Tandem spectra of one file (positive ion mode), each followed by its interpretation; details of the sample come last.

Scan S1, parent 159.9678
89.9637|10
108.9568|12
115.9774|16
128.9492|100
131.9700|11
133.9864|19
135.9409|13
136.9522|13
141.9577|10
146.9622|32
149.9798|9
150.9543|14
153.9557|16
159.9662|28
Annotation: Likely inorganic or metal-containing ion. A better scan would help confirm this. Elutes at 14.9 min.

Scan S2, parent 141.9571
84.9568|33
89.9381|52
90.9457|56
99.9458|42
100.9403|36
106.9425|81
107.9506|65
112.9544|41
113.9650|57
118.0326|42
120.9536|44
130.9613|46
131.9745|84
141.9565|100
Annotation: Likely inorganic or metal-containing ion. A better scan would help confirm this. Elutes at 14.9 min.

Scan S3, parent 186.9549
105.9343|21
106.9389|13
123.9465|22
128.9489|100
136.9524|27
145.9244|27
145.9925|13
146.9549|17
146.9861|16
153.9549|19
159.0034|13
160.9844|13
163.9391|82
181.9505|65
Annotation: Likely inorganic or metal-containing ion. Elutes at 14.9 min.

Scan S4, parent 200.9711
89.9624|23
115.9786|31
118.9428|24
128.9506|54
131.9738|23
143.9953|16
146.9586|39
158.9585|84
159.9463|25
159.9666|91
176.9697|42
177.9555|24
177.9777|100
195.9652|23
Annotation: Likely inorganic or metal-containing ion. Elutes at 14.9 min.

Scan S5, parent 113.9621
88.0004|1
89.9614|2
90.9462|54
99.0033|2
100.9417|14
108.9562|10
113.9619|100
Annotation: Probably not a sample metabolite as such: iron adduct ion, FeC2H4NO+. A better scan would help confirm this. Elutes at 14.9 min.

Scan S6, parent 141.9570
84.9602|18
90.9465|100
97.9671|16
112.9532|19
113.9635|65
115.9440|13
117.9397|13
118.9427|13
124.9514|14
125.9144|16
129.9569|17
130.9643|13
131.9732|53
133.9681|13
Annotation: Likely inorganic or metal-containing ion. Elutes at 14.9 min.

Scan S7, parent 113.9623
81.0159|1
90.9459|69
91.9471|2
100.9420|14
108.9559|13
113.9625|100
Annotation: Probably not a sample metabolite as such: iron adduct ion, FeC2H4NO+. A better scan would help confirm this. Elutes at 14.9 min.

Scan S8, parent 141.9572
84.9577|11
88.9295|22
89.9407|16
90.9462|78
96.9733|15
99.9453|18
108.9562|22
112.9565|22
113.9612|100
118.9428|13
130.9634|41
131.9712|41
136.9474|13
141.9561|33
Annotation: Likely inorganic or metal-containing ion. Elutes at 14.9 min.

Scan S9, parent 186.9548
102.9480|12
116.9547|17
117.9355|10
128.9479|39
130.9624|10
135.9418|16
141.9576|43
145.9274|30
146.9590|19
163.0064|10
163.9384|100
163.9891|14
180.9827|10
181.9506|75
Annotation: Likely inorganic or metal-containing ion. Elutes at 14.9 min.

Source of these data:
Organism: Citrus medica
MS platform: maXis 4G
Study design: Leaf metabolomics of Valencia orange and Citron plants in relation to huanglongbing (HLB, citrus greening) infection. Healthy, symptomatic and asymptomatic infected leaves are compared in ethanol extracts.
Sample metadata: strain: Citron; material: leaf; extract: ethanol
Title: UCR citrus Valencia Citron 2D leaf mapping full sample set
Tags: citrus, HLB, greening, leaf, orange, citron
